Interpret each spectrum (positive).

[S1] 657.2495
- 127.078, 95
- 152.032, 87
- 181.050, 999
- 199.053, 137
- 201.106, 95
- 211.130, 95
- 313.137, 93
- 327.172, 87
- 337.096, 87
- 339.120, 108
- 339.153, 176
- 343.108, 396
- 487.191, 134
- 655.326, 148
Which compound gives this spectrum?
Tentative composition C34H41O13+. This scan alone may not settle the call. Confidence 0.76. It comes off at 225 s.
Peak assignments: 343.108 C26H15O+; 337.096 C9H21O13+; 327.172 C24H23O+; 181.050 C9H9O4+

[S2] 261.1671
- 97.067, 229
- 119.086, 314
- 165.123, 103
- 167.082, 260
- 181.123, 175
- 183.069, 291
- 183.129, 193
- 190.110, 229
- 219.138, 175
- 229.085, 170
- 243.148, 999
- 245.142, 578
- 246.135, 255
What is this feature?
By mass alone: 119.086 C9H11+, 97.067 C6H9O+. No formula scored well. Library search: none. It comes off at 193 s.

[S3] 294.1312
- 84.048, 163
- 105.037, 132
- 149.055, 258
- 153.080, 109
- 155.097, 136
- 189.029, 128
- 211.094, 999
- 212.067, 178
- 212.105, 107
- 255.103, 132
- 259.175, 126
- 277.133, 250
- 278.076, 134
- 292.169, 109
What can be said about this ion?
The ion is C13H21NNaO5+. Another ion of the same compound would help confirm this. It comes off at 212 s.

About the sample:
Organism or sample type: Homo sapiens
MS platform: maXis
Preparation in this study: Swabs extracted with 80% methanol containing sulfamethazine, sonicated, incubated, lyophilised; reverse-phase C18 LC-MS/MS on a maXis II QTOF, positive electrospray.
Clinical group: deceased
Extract: 80% methanol
Method: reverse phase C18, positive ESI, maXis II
Treatment: decomposition of donor body outdoors
Material: skin swab
Data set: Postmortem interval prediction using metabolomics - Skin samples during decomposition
